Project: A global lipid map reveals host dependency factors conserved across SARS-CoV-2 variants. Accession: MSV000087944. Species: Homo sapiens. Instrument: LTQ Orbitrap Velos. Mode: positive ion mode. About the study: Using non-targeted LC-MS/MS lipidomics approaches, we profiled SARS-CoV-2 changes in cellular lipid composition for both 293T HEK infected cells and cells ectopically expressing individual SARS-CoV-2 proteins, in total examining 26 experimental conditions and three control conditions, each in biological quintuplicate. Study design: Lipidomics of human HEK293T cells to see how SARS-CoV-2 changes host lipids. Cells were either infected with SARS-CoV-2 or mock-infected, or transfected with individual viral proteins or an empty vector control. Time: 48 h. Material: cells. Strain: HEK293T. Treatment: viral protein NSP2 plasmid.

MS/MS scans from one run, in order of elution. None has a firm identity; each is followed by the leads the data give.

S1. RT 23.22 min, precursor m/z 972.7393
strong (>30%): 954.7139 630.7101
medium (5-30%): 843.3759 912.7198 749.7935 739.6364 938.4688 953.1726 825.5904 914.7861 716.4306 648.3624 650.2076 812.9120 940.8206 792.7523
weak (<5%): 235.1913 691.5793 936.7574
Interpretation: Tentative composition C54H102NO13+. A better scan would help confirm this.

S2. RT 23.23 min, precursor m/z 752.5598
strong (>30%): 164.0095 [C2H8NNaO4P+] 709.5192 [C39H75NaO7P+ (C2H5N lost)] 120.9669 307.3017 [C21H39O+] 589.5594 [C39H73O3+]
medium (5-30%): 441.2406 [C21H39NaO6P+] 611.5417 [C39H72NaO3+] 752.5609 [C41H80NNaO7P+ (precursor)] 145.9988 [C2H6NNaO3P+] 135.1178 [C10H15+] 95.0862 [C7H11+] 121.1020 [C9H13+] 97.0654 [C6H9O+] 445.2721 265.2542 [C18H33O+] 414.2772 [C20H42NNaO4P+] 97.1018 [C7H13+] 109.1019 [C8H13+]
weak (<5%): 279.2702 [C19H35O+] 629.5526 [C39H74NaO4+] 250.2546 [C17H32N+] 149.1335 [C11H17+] 289.2911 [C21H37+] 176.9935 [C3H7NaO5P+]
Interpretation: C41H80NNaO7P+; most likely C41H80NO7P as [M+Na]+. No structure assigned. A better scan would help confirm this. Confidence 0.73.

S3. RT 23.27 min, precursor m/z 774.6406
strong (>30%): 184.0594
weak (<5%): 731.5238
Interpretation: Tentative composition C44H89NO7P+.

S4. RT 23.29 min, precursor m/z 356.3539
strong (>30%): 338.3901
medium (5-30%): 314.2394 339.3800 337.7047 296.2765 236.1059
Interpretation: Ion formula C22H46NO2+; adduct and structure open. Much of the strong signal is not assigned to this ion.

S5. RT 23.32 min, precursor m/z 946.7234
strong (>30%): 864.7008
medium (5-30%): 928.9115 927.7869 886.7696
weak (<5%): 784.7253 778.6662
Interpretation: Tentative composition C52H100NO13+.

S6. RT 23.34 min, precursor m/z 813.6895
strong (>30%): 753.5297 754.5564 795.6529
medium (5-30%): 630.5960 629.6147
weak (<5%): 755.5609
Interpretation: Tentative composition C47H94N2O6P+. A better scan would help confirm this. Much of the strong signal is not assigned to this ion.

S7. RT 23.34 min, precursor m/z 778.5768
strong (>30%): 164.0095 [C2H8NNaO4P+] 735.5350 [C41H77NaO7P+ (C2H5N lost)] 120.9669 279.2702 [C19H35O+] 637.5574
medium (5-30%): 495.2878 [C25H45NaO6P+] 615.5753 [C41H75O3+] 262.2548 [C18H32N+] 778.5712 [C43H82NNaO7P+ (precursor)] 653.6083 145.9988 [C2H6NNaO3P+] 95.0862 [C7H11+] 121.1020 [C9H13+] 109.1019 [C8H13+] 654.6112 135.1178 [C10H15+] 417.2407 97.0654 [C6H9O+] 97.1018 [C7H13+] 655.5690 [C41H76NaO4+] 146.9828 [C2H5NaO4P+] 176.9937 [C3H7NaO5P+] 386.2452 [C18H38NNaO4P+] 123.1178 [C9H15+] 107.0863 [C8H11+]
weak (<5%): 93.0705 [C7H9+] 261.2594 [C19H33+]
Interpretation: C43H82NNaO7P+; most likely C43H82NO7P as [M+Na]+. No structure assigned. Likely class: Glycerophospholipids. Confidence 0.78.

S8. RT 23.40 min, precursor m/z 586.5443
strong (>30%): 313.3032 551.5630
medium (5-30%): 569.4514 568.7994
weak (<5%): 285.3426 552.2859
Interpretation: Tentative composition C35H72NO5+. A better scan would help confirm this. Much of the strong signal is not assigned to this ion.

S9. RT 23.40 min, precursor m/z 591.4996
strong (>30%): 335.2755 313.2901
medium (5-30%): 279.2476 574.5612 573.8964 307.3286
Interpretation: Ion formula C35H68NaO5+; adduct and structure open. Another ion of the same compound would help confirm this.

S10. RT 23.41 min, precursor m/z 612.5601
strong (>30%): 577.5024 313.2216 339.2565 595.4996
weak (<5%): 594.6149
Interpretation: Ion formula C37H74NO5+; adduct and structure open. A better scan would help confirm this.

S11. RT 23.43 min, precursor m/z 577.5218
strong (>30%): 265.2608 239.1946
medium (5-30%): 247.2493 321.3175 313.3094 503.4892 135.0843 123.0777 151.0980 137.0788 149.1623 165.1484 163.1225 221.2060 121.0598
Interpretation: Tentative composition C37H69O4+. Much of the strong signal is not assigned to this ion.

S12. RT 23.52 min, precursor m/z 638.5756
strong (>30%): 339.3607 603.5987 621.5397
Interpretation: Tentative composition C39H76NO5+.

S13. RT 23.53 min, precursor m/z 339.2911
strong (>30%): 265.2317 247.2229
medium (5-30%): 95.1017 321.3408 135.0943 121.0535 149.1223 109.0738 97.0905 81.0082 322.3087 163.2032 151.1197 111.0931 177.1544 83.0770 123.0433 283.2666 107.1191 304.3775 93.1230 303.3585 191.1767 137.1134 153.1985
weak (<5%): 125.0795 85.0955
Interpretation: Ion formula C21H39O3+; adduct and structure open. A better scan would help confirm this. Much of the strong signal is not assigned to this ion.

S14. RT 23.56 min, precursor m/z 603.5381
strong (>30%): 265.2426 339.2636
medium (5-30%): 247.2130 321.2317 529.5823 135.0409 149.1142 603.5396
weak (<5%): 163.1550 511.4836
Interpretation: Tentative composition C39H71O4+. A better scan would help confirm this. Much of the strong signal is not assigned to this ion.

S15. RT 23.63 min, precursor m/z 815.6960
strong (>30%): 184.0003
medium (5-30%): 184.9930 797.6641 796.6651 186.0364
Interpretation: Tentative composition C47H94N2O6P+. What was isolated is the M+2 isotope of that ion.
